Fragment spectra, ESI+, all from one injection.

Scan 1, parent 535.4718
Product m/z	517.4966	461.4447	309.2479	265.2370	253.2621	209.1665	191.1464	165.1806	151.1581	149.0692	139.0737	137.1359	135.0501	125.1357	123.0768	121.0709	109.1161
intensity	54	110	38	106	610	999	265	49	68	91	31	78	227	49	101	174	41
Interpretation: The ion is C34H63O4+. This scan alone may not settle the call. Much of the strong signal is not assigned to this ion. Observed at 18.0 min.

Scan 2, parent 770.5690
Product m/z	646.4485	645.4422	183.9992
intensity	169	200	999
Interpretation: Ion formula probably C43H81NO8P+. This scan alone may not settle the call. Observed at 18.2 min.

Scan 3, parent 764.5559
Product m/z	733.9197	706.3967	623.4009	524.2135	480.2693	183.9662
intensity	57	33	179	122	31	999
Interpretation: Ion formula probably C44H79NO7P+. This scan alone may not settle the call. Much of the strong signal is not assigned to this ion. Observed at 18.4 min.

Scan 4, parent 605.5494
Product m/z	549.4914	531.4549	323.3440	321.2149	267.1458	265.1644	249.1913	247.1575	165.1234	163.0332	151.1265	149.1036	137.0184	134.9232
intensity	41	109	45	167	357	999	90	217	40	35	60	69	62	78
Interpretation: The ion is C39H73O4+. This scan alone may not settle the call. Much of the strong signal is not assigned to this ion. Observed at 18.6 min.

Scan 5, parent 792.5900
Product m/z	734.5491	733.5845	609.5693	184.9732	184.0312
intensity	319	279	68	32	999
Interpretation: A weak lead: PC 38:4, C46H84NO8P, [M+H-H2O]+. Observed at 18.6 min.

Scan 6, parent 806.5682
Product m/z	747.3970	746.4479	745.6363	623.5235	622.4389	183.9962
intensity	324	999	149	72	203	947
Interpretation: Ion formula probably C46H81NO8P+. This scan alone may not settle the call. Much of the strong signal is not assigned to this ion. Observed at 18.6 min.

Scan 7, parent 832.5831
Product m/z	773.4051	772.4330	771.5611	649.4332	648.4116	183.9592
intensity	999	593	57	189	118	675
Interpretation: Ion formula probably C48H83NO8P+. This scan alone may not settle the call. Much of the strong signal is not assigned to this ion. Observed at 18.9 min.

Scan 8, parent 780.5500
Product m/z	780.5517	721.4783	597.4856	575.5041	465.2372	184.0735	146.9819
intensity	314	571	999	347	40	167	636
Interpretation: Mass differences fit C3H9N to 721.4783. Assigned ions: 721.4783 C39H71NaO8P+, 575.5041 C37H67O4+, 146.9819 C2H5NaO4P+. Ion C42H80NNaO8P+, likely [M+Na]+ of C42H80NO8P; structure open. Observed at 19.2 min.

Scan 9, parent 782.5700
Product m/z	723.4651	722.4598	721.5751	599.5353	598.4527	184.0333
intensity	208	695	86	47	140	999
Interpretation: Ion formula probably C44H81NO8P+. This scan alone may not settle the call. Observed at 19.2 min.

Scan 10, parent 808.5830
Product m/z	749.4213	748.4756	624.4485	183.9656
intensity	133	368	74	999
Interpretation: Ion formula probably C46H83NO8P+. Observed at 19.3 min.

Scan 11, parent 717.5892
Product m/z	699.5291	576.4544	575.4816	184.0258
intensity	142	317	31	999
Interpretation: Ion formula probably C40H82N2O6P+. This scan alone may not settle the call. Observed at 19.4 min.

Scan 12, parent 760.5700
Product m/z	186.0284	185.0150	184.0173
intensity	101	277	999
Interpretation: Ion formula probably C45H78NO8+. This scan alone may not settle the call. Observed at 19.4 min.

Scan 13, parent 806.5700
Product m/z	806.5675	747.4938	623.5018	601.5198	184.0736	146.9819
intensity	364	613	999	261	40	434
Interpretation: Fragments: 747.4938 C41H73NaO8P+, 601.5198 C39H69O4+, 146.9819 C2H5NaO4P+. Probably PC 36:3, C44H82NO8P, as [M+Na]+. Observed at 19.5 min.

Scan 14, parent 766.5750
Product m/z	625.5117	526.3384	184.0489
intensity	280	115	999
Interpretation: Ion formula probably C44H81NO7P+. This scan alone may not settle the call. Observed at 19.6 min.

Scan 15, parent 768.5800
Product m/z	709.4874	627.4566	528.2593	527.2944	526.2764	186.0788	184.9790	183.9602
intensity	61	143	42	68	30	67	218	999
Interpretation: Ion formula probably C44H81NO7P+. The selected precursor is its M+2 isotope peak. Observed at 19.8 min.

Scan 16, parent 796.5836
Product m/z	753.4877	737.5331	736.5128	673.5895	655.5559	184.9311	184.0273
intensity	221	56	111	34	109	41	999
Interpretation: Ion formula probably C45H83NO8P+. This scan alone may not settle the call. Observed at 19.9 min.

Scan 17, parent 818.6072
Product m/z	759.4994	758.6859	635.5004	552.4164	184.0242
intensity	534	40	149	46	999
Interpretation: Ion formula probably C48H85NO7P+. This scan alone may not settle the call. Observed at 19.9 min.

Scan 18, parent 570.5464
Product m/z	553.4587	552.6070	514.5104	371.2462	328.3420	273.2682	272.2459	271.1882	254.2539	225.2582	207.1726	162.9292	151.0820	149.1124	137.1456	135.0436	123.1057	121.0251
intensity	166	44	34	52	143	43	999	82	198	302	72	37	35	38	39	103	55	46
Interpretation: Ion formula probably C35H72NO4+. This scan alone may not settle the call. Much of the strong signal is not assigned to this ion. Observed at 19.9 min.

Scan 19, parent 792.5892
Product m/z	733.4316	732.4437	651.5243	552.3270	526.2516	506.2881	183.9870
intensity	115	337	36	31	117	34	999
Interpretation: Ion formula probably C46H83NO7P+. This scan alone may not settle the call. Observed at 19.9 min.

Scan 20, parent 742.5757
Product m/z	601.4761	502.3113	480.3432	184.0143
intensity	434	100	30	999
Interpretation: Ion formula probably C42H81NO7P+. This scan alone may not settle the call. Observed at 19.9 min.

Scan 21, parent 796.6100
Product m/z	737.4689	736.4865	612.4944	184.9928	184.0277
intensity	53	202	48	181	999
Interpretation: A weak lead: PC 38:3, C46H86NO8P, [M+H-H2O]+. The selected precursor is its M+2 isotope peak. Observed at 20.1 min.

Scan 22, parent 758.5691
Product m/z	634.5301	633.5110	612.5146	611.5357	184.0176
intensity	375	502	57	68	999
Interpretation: Ion formula probably C42H81NO8P+. Observed at 20.1 min.

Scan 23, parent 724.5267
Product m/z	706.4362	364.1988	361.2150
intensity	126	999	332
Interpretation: Ion formula probably C41H75NO7P+. This scan alone may not settle the call. Observed at 20.1 min.

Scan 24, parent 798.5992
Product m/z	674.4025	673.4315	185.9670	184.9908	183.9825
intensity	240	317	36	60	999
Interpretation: Ion formula probably C45H85NO8P+. This scan alone may not settle the call. Much of the strong signal is not assigned to this ion. Observed at 20.2 min.

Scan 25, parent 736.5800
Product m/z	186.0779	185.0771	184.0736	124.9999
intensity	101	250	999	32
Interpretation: A weak lead: PC O-32:0;O, C40H82NO8P, [M+H]+. Observed at 20.2 min.

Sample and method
Acquired on: LTQ Velos ETD
Preparation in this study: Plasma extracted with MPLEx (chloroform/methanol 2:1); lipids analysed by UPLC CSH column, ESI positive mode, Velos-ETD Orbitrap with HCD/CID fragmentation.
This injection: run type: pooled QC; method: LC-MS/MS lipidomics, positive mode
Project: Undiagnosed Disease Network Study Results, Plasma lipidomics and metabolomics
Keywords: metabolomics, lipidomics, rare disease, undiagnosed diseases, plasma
